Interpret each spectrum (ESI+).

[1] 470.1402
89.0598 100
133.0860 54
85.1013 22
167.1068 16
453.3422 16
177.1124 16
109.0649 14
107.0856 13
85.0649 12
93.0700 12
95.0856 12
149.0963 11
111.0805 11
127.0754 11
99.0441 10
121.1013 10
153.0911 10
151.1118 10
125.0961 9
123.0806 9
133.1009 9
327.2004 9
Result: Low-mass fragments fit 153.0911 C9H13O2+, 151.1118 C10H15O+, 127.0754 C7H11O2+, 111.0805 C7H11O+, 109.0649 C7H9O+, 107.0856 C8H11+, 99.0441 C5H7O2+, 95.0856 C7H11+, 93.0700 C7H9+, 89.0598 C4H9O2+, 85.1013 C6H13+, 85.0649 C5H9O+. Possible markers: 89.0598 (polyethylene glycol unit). Observed at 605 s.

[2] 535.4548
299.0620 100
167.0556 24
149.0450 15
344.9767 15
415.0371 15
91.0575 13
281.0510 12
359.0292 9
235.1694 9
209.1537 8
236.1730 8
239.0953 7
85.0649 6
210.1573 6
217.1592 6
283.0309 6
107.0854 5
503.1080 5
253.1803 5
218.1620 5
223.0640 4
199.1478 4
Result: Low-mass fragments fit 149.0450 C5H9O5+, 107.0854 C8H11+, 85.0649 C5H9O+. Observed at 741 s.

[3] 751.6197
158.1178 100 C8H16NO2+
140.1071 84 C8H14NO+
95.0857 17 C7H11+
97.1013 8 C7H13+
422.3636 6 C26H48NO3+
123.0808 5
312.2189 4
404.3544 3
81.0703 3
122.0966 2
156.1022 2
112.1124 2
109.1014 2
317.6822 2
111.0805 2
155.1068 1
651.2075 1
724.5604 1
93.0705 1
301.1512 1
172.1333 1
207.9135 1
Result: Ion formula probably C44H83N2O7+. Observed at 699 s.

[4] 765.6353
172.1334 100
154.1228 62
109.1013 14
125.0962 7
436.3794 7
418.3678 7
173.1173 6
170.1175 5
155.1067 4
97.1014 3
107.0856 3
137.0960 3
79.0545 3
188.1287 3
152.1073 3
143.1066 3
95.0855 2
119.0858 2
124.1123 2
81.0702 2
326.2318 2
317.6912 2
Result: Low-mass fragments fit 173.1173 C9H17O3+, 172.1334 C9H18NO2+, 170.1175 C9H16NO2+, 154.1228 C9H16NO+, 109.1013 C8H13+. Observed at 708 s.

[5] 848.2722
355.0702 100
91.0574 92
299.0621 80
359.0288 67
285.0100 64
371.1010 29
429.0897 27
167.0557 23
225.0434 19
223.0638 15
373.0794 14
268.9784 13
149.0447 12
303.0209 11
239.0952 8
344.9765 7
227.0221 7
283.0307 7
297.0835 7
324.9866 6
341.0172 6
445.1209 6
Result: Likely siloxane background ion. Observed at 671 s.

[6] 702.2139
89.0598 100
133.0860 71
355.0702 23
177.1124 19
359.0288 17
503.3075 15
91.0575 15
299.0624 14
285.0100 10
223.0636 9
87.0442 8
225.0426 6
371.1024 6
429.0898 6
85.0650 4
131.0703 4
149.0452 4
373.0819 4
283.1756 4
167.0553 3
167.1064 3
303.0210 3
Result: Likely siloxane background ion. This scan alone may not settle the call. Observed at 664 s.

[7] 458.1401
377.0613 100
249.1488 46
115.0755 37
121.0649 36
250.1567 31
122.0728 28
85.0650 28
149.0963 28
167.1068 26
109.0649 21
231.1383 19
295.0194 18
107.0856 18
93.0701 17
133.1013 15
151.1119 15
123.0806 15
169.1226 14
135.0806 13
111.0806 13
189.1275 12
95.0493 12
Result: Tentative formulas, best first: C18H24N3O11+ 0.18; C27H21FNO5+ 0.17. Low-mass fragments fit 169.1226 C10H17O2+, 151.1119 C10H15O+, 121.0649 C8H9O+, 115.0755 C6H11O2+, 111.0806 C7H11O+, 109.0649 C7H9O+, 107.0856 C8H11+, 95.0493 C6H7O+, 93.0701 C7H9+, 85.0650 C5H9O+. Observed at 614 s.

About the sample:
Source given for the study: environmental samples
Acquired on: Q Exactive
Study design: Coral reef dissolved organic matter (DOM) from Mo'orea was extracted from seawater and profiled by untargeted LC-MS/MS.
Material: seawater DOM (PPL extract)
Setting: coral reef, Mo'orea
Method: Q Exactive LC-MS/MS, PPL extract
Project: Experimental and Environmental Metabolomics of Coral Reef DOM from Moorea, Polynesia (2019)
